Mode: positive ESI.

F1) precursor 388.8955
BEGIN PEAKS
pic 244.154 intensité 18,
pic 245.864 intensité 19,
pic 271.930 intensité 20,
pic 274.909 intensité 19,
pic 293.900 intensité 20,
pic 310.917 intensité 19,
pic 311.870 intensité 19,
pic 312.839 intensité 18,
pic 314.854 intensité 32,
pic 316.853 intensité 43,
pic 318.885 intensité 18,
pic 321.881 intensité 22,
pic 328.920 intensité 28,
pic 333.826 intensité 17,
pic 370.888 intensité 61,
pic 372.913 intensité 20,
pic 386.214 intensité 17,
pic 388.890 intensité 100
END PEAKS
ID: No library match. No formula scored well. Neutral losses: H2O to 370.888. Retention 264 s.

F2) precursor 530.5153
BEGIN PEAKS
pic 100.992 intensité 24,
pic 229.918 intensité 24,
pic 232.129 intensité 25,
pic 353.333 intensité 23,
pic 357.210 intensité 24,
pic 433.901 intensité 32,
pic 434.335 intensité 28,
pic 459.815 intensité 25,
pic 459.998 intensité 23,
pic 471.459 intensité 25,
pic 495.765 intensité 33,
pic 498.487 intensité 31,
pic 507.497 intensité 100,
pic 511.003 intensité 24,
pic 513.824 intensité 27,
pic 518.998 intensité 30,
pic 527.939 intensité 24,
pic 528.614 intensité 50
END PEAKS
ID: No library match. No formula scored well. Neutral losses: CH4O to 498.487. Retention 267 s.

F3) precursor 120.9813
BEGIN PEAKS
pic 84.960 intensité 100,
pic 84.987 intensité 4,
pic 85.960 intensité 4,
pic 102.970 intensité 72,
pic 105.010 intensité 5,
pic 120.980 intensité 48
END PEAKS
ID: Reads as inorganic or metal-containing ion. Retention 268 s.

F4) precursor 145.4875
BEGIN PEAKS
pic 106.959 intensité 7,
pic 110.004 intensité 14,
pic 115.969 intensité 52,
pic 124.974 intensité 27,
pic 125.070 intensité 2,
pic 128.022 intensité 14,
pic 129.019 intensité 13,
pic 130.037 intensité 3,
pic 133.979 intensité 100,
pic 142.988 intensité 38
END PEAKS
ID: Reads as inorganic or metal-containing ion. Retention 271 s.

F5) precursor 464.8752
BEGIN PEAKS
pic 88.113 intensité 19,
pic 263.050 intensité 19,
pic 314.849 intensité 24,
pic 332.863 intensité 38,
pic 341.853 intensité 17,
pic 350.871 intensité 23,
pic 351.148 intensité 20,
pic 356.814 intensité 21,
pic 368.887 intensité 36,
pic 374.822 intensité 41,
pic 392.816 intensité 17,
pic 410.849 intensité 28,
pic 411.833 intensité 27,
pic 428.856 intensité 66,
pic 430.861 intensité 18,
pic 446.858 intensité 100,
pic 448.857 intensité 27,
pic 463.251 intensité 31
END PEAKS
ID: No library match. No formula scored well. Neutral losses: 2 H2O to 428.856. Retention 272 s.

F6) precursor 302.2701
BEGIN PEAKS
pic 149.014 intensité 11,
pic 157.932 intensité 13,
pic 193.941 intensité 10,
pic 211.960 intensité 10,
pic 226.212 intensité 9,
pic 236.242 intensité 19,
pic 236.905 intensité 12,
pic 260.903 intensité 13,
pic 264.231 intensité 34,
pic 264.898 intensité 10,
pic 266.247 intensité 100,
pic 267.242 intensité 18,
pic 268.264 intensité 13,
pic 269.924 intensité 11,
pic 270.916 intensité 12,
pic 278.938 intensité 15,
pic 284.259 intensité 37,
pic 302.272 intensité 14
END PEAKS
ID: Best ion formula, uncertain: C17H36NO3+. Retention 274 s.

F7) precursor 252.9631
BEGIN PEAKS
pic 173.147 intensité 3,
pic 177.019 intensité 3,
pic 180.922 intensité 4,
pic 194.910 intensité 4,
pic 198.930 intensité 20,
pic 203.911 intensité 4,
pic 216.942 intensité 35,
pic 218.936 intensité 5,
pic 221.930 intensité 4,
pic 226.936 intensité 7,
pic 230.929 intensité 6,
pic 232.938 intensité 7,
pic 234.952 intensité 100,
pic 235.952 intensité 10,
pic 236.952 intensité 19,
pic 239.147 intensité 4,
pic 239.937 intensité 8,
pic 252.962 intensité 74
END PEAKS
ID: Reads as inorganic or metal-containing ion. Retention 276 s.

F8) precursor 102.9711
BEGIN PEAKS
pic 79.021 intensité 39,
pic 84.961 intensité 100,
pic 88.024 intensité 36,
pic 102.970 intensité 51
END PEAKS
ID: Reads as inorganic or metal-containing ion. A better scan would help confirm this. Retention 277 s.

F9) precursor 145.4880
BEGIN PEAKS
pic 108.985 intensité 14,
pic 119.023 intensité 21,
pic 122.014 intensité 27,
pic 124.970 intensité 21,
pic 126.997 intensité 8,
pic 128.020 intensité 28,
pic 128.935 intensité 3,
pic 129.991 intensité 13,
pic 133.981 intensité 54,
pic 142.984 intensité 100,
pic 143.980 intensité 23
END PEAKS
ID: Reads as inorganic or metal-containing ion. A better scan would help confirm this. Retention 277 s.

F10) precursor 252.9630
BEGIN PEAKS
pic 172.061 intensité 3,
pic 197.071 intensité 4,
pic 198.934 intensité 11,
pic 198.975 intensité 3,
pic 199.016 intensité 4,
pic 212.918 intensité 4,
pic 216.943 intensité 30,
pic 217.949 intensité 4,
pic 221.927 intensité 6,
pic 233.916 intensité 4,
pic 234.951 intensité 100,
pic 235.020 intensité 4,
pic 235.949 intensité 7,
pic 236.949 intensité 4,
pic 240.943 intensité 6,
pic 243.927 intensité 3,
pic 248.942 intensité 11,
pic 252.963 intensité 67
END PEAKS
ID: Reads as inorganic or metal-containing ion. Retention 277 s.

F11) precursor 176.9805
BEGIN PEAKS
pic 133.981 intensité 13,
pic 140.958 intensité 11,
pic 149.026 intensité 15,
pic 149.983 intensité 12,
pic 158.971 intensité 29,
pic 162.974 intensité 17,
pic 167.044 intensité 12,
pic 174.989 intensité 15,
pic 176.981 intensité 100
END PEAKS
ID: Reads as inorganic or metal-containing ion. A better scan would help confirm this. Retention 279 s.

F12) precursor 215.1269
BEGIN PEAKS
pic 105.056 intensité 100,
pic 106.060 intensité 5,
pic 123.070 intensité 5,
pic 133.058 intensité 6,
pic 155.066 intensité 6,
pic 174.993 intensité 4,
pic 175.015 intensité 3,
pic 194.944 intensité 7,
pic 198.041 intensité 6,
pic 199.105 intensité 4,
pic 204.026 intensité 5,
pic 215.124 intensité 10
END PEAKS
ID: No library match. Ranked ion formulas (unconfirmed): C11H19O4+ (31% of fragment height). Retention 280 s.

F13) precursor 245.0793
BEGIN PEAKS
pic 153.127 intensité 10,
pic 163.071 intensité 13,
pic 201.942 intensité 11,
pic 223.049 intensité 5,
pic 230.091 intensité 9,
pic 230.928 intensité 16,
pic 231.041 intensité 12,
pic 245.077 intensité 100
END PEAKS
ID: Ion formula C12H14NaO4+; adduct and structure open. Another ion of the same compound would help confirm this. Retention 282 s.

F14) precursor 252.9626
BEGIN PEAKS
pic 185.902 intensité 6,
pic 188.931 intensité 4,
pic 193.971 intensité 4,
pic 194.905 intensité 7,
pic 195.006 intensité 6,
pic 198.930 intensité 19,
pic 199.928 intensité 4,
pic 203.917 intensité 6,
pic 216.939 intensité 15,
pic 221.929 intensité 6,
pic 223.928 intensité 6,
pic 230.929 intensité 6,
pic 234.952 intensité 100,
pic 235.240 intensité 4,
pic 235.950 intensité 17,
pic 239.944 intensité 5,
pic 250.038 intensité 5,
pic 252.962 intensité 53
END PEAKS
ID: Reads as inorganic or metal-containing ion. Retention 285 s.

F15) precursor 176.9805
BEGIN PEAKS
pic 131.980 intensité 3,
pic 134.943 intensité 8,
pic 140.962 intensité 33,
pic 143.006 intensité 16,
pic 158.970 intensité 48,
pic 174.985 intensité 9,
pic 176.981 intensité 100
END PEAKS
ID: Reads as inorganic or metal-containing ion. Retention 288 s.

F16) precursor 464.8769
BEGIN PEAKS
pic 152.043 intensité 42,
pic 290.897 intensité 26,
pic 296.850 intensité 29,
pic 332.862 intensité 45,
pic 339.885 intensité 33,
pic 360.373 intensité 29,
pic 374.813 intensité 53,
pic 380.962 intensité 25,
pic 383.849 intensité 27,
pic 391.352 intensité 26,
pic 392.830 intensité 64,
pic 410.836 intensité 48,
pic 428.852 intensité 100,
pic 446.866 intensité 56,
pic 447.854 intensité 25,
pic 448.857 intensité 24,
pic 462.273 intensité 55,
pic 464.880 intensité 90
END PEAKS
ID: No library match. No formula scored well. Neutral losses: NH3 to 447.854, H2O to 446.866, 2 H2O to 428.852. Retention 289 s.

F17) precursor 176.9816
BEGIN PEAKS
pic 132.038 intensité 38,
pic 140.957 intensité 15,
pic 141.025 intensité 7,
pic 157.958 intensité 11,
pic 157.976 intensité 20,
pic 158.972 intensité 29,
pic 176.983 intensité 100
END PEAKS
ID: Reads as inorganic or metal-containing ion. A better scan would help confirm this. Retention 295 s.

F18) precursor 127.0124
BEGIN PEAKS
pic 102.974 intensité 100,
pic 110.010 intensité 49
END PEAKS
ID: Reads as inorganic or metal-containing ion. A better scan would help confirm this. Retention 298 s.

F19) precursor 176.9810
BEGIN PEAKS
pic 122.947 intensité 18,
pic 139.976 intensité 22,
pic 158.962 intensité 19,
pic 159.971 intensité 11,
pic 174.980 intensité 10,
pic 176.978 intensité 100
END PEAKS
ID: Reads as inorganic or metal-containing ion. A better scan would help confirm this. Retention 302 s.

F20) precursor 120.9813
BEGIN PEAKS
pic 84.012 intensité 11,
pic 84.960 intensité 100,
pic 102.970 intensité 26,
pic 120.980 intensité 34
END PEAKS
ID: Reads as inorganic or metal-containing ion. A better scan would help confirm this. Retention 305 s.

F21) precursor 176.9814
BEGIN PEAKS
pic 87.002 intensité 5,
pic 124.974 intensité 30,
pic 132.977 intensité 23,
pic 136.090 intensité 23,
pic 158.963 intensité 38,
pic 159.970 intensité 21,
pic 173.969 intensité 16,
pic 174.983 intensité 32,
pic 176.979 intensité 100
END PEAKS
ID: Reads as inorganic or metal-containing ion. A better scan would help confirm this. Retention 306 s.

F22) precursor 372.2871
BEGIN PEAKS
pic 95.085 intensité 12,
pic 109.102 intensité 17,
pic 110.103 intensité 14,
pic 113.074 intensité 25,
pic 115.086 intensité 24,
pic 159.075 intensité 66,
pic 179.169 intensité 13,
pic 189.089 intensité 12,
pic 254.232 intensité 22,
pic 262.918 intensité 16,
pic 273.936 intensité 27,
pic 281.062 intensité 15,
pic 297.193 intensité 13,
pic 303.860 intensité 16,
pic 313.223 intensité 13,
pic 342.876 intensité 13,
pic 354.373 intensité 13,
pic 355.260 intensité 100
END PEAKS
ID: Best ion formula, uncertain: C19H38N3O4+. Class: Carboxylic acids and derivatives. Retention 309 s.

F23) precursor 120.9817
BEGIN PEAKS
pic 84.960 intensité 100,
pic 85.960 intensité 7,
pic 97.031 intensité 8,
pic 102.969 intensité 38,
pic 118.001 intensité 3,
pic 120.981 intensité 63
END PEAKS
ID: Reads as inorganic or metal-containing ion. A better scan would help confirm this. Retention 312 s.

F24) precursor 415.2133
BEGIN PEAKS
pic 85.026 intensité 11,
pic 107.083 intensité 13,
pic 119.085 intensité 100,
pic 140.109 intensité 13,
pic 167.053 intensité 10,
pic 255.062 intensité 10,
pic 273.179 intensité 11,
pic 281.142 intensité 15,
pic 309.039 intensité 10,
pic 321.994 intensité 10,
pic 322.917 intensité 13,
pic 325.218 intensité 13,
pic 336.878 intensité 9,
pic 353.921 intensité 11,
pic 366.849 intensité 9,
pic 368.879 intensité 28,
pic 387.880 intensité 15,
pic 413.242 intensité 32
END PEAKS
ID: Best ion formula, uncertain: C24H31O6+. A better scan would help confirm this. Some main peaks are unassigned, so the spectrum may be mixed. Retention 313 s.

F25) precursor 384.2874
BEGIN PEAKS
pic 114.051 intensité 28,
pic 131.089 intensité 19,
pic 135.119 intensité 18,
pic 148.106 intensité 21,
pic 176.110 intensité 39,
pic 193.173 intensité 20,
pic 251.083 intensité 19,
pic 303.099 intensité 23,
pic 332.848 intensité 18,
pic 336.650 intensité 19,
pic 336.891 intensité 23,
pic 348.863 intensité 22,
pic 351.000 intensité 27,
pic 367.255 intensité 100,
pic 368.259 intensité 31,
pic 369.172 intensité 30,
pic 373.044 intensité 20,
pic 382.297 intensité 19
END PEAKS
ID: Ion formula C20H38N3O4+; adduct and structure open. A better scan would help confirm this. Some main peaks are unassigned, so the spectrum may be mixed. Retention 315 s.

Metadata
Sample origin: Homo sapiens
Instrument: maXis
Material: facial skin swab
Clinical group: healthy
Method: C18 reverse phase, ESI positive, maXis
Extract: ethanol-water 1:1
Data set: Shiseido skin samples
Accession: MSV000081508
